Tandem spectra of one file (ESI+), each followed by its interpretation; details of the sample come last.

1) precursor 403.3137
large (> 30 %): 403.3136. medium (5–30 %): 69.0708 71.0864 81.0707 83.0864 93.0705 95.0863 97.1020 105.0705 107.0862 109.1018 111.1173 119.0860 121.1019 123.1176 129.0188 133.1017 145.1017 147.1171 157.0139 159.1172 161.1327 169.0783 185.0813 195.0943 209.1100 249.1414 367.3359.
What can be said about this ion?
Low-mass fragments fit 123.1176 C9H15+, 121.1019 C9H13+, 111.1173 C8H15+, 109.1018 C8H13+, 107.0862 C8H11+, 105.0705 C8H9+, 97.1020 C7H13+, 95.0863 C7H11+, 93.0705 C7H9+, 83.0864 C6H11+, 81.0707 C6H9+, 71.0864 C5H11+, 69.0708 C5H9+. No formula scored well. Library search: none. RT 1019 s.

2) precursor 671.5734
large (> 30 %): 671.5751 [C45H76NaO2+ precursor]. medium (5–30 %): 303.2302 [C18H32NaO2+] 399.3634. small (≤ 5 %): 69.0709 [C5H9+] 79.0549 [C6H7+] 81.0706 [C6H9+] 83.0863 [C6H11+] 91.9338 93.0705 [C7H9+] 95.0865 [C7H11+] 97.1022 [C7H13+] 105.0706 [C8H9+] 107.0858 [C8H11+] 109.1017 [C8H13+] 121.1014 [C9H13+] 133.1012 [C10H13+] 135.1178 [C10H15+] 145.1019 [C11H13+] 147.1169 [C11H15+] 149.1327 [C11H17+] 159.1169 [C12H15+] 161.1331 [C12H17+] 362.8881 367.3398 [C27H43+] 369.3537 467.1041 623.5823 655.5975.
Annotation?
Likely formula C45H76O2 ([M+Na]+, ion C45H76NaO2+). Class: Steroids and steroid derivatives. RT 1022 s.

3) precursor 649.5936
large (> 30 %): 81.0707 [C6H9+] 95.0860 [C7H11+] 109.1017 [C8H13+] 361.3111 [C24H41O2+] 649.5917 [C45H77O2+ precursor]. medium (5–30 %): 57.0708 [C4H9+] 67.0550 [C5H7+] 69.0706 [C5H9+] 83.0862 [C6H11+] 90.9775 93.0704 [C7H9+] 97.1016 [C7H13+] 105.0702 [C8H9+] 107.0861 [C8H11+] 119.0860 [C9H11+] 121.1013 [C9H13+] 123.1171 [C9H15+] 133.1015 [C10H13+] 135.1171 [C10H15+] 147.1172 [C11H15+] 149.1332 [C11H17+] 161.1329 [C12H17+] 313.2925 [C23H37+] 367.3385 [C27H43+] 369.3517 [C27H45+] 373.3097 [C25H41O2+]. small (≤ 5 %): 79.0547 [C6H7+] 614.2463.
Identity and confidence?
A weak lead: CE 18:2, C45H76O2, [M+H]+. RT 1024 s.

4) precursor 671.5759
large (> 30 %): 671.5758 [C45H76NaO2+ precursor]. medium (5–30 %): 73.0292 [C3H5O2+] 81.0705 [C6H9+] 91.9310 95.0860 [C7H11+] 109.1014 [C8H13+] 147.1172 [C11H15+] 303.2311 370.3560. small (≤ 5 %): 60.0453 67.0549 [C5H7+] 69.0708 [C5H9+] 71.0864 [C5H11+] 83.0864 [C6H11+] 89.0603 107.0862 [C8H11+] 110.1048 121.1019 [C9H13+] 149.1327 [C11H17+] 151.9047 159.1175 [C12H15+] 161.1325 282.2787 369.3530 372.3636 488.4638 660.4711.
What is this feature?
Composition C45H76NaO2+; not identified further. Class: Steroids and steroid derivatives. RT 1034 s.

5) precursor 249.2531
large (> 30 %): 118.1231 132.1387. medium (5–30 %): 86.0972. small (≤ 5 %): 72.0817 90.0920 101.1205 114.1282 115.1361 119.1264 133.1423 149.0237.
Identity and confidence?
Low-mass fragments fit 132.1387 C7H18NO+, 118.1231 C6H16NO+. No formula scored well. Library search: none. RT 1033 s.

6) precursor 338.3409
large (> 30 %): 59.0613 60.0817 [C3H10N+] 69.0708 [C5H9+] 83.0863 [C6H11+] 97.1019 [C7H13+] 338.3424 [C22H44NO+ precursor]. medium (5–30 %): 55.0552 [C4H7+] 57.0708 [C4H9+] 67.0549 [C5H7+] 71.0865 [C5H11+] 81.0707 [C6H9+] 85.1017 [C6H13+] 91.9280 91.9343 93.0704 [C7H9+] 95.0862 [C7H11+] 97.0654 [C6H9O+] 100.0760 [C5H10NO+] 107.0859 [C8H11+] 109.1020 [C8H13+] 111.1174 [C8H15+] 114.0917 [C6H12NO+] 121.1018 [C9H13+] 135.1172 [C10H15+] 149.1329 [C11H17+] 303.3059 [C22H39+ loss of H2O + NH3] 321.3150 [C22H41O+ loss of NH3]. small (≤ 5 %): 125.0964 [C8H13O+].
Identity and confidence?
Likely formula C22H43NO ([M+H]+, ion C22H44NO+). RT 1029 s.

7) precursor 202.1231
large (> 30 %): 174.0917 [C11H12NO+ loss of C2H4] 202.1230 [C13H16NO+ precursor]. small (≤ 5 %): 67.0550 79.0550 81.0707 [C6H9+] 91.0550 93.0706 [C7H9+] 95.0862 [C7H11+] 102.0919 105.0705 107.0861 [C8H11+ loss of C5H5NO] 109.1018 [C8H13+ loss of C5H3NO] 119.0863 121.1017 [C9H13+ loss of C4H3NO] 133.1016 [C10H13+ loss of C3H3NO] 135.1175 145.0889 145.1016 147.1171 [C11H15+ loss of C2HNO] 159.1169 161.1322 173.0838 175.0951.
What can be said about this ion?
Likely formula C13H15NO ([M+H]+, ion C13H16NO+). Class: Quinolines and derivatives. RT 1039 s.
Ranked candidates for C13H15NO [M+H]+: 6-ethoxy-2,4-dimethylquinoline, CCOc1ccc2nc(C)cc(C)c2c1, p=45%; other, p=55%

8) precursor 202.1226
large (> 30 %): 174.0916 [C11H12NO+ loss of C2H4] 202.1230 [C13H16NO+ precursor]. small (≤ 5 %): 91.9282 95.0498 102.0922 145.0889 159.0113 173.0839 175.0952.
Identity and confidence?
Tentatively 6-ethoxy-2,4-dimethylquinoline, CCOc1ccc2nc(C)cc(C)c2c1 (C13H15NO, [M+H]+). RT 1058 s.
Ranked candidates for C13H15NO [M+H]+: 6-ethoxy-2,4-dimethylquinoline, CCOc1ccc2nc(C)cc(C)c2c1, p=66%; other, p=34%

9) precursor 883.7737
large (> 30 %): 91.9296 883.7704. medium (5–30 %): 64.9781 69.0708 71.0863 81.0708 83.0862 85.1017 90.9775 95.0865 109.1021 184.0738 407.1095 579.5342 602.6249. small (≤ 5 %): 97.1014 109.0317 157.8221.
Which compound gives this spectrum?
Composition C55H104NaO6+; not identified further. This ion alone may not settle the call. RT 1034 s.

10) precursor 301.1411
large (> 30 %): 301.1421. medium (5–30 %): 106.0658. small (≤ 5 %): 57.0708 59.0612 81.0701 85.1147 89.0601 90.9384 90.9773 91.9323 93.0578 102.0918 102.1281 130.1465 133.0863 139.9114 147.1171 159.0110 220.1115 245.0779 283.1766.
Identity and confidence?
Tentative composition C16H22NaO4+. This scan alone may not settle the call. RT 1027 s.

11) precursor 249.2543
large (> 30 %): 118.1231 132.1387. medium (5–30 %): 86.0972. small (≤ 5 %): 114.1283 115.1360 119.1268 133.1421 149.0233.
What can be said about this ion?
Low-mass fragments fit 132.1387 C7H18NO+, 118.1231 C6H16NO+. No formula scored well. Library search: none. RT 1051 s.

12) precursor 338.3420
large (> 30 %): 59.0613 60.0817 [C3H10N+] 69.0707 [C5H9+] 83.0863 [C6H11+] 97.1019 [C7H13+] 338.3422 [C22H44NO+ precursor]. medium (5–30 %): 55.0550 [C4H7+] 57.0709 [C4H9+] 67.0549 [C5H7+] 71.0865 [C5H11+] 81.0706 [C6H9+] 85.1018 [C6H13+] 91.9279 91.9338 93.0704 [C7H9+] 95.0863 [C7H11+] 97.0653 [C6H9O+] 107.0859 [C8H11+] 109.1016 [C8H13+] 111.1174 [C8H15+] 114.0919 [C6H12NO+] 121.1016 [C9H13+] 128.1074 [C7H14NO+] 135.1169 [C10H15+] 149.1329 [C11H17+] 303.3045 [C22H39+ loss of H2O + NH3] 321.3164 [C22H41O+ loss of NH3]. small (≤ 5 %): 86.0606 [C4H8NO+].
What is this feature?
Likely formula C22H43NO ([M+H]+, ion C22H44NO+). RT 1049 s.

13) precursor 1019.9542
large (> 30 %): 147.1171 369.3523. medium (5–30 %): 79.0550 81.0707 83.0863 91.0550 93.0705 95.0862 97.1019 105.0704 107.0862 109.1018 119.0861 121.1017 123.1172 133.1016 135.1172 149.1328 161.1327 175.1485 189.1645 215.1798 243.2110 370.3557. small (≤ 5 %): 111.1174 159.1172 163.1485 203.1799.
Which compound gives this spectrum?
Low-mass fragments fit 121.1017 C9H13+, 119.0861 C9H11+, 109.1018 C8H13+, 107.0862 C8H11+, 105.0704 C8H9+, 97.1019 C7H13+, 95.0862 C7H11+, 93.0705 C7H9+, 91.0550 C7H7+, 83.0863 C6H11+, 81.0707 C6H9+, 79.0550 C6H7+. No formula scored well. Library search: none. RT 1035 s.

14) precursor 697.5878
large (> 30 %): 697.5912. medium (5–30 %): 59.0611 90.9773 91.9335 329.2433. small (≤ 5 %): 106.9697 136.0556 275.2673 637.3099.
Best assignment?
Tentative composition C47H78NaO2+. This scan alone may not settle the call. RT 1029 s.

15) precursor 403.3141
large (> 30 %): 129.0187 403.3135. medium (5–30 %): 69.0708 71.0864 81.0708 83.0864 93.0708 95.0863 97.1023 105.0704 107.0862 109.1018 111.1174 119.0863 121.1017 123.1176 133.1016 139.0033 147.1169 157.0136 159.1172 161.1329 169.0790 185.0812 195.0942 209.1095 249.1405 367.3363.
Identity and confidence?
Low-mass fragments fit 123.1176 C9H15+, 121.1017 C9H13+, 119.0863 C9H11+, 111.1174 C8H15+, 109.1018 C8H13+, 107.0862 C8H11+, 105.0704 C8H9+, 97.1023 C7H13+, 95.0863 C7H11+, 93.0708 C7H9+, 83.0864 C6H11+, 81.0708 C6H9+, 71.0864 C5H11+, 69.0708 C5H9+. No formula scored well. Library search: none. RT 1041 s.

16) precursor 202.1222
large (> 30 %): 174.0917 [C11H12NO+ loss of C2H4] 202.1230 [C13H16NO+ precursor]. small (≤ 5 %): 95.0498 102.0921 145.0887 173.0835 175.0952.
Identity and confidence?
Tentatively 6-ethoxy-2,4-dimethylquinoline, CCOc1ccc2nc(C)cc(C)c2c1 (C13H15NO, [M+H]+). Class: Quinolines and derivatives. RT 1030 s.
Ranked candidates for C13H15NO [M+H]+: 6-ethoxy-2,4-dimethylquinoline, CCOc1ccc2nc(C)cc(C)c2c1, p=67%; other, p=33%

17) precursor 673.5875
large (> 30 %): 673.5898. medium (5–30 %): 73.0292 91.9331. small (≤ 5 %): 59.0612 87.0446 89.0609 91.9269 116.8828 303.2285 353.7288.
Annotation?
Tentative composition C45H76NaO2+. The selected precursor is its M+2 isotope peak. RT 1032 s.

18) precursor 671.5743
large (> 30 %): 671.5760 [C45H76NaO2+ precursor]. medium (5–30 %): 57.0707 [C4H9+] 73.0292 [C3H5O2+] 81.0706 [C6H9+] 83.0863 [C6H11+] 85.1017 [C6H13+] 89.0601 91.9288 91.9347 95.0862 [C7H11+] 109.1016 [C8H13+] 121.1012 [C9H13+] 123.1167 [C9H15+] 149.1326 [C11H17+] 303.2298 [C18H32NaO2+]. small (≤ 5 %): 59.0613 69.0709 [C5H9+] 71.0861 [C5H11+] 93.0712 [C7H9+] 143.9371 158.1562 161.1321 327.3526 354.2523.
Annotation?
A weak lead: CE 18:2, C45H76O2, [M+Na]+. This scan alone may not settle the call. RT 1049 s.

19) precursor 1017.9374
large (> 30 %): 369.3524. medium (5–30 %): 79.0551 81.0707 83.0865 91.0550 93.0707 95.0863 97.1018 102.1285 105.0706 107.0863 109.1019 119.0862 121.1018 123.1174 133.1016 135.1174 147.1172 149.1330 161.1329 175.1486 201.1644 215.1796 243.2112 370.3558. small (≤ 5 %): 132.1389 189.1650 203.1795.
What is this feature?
Low-mass fragments fit 123.1174 C9H15+, 121.1018 C9H13+, 119.0862 C9H11+, 109.1019 C8H13+, 107.0863 C8H11+, 105.0706 C8H9+, 102.1285 C6H16N+, 97.1018 C7H13+, 95.0863 C7H11+, 93.0707 C7H9+, 91.0550 C7H7+, 83.0865 C6H11+, 81.0707 C6H9+, 79.0551 C6H7+. No formula scored well. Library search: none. RT 1024 s.

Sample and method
Acquired on: Q-Exactive
Preparation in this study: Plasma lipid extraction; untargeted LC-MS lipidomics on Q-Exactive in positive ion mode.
Run details: run type: pooled QC
Dataset: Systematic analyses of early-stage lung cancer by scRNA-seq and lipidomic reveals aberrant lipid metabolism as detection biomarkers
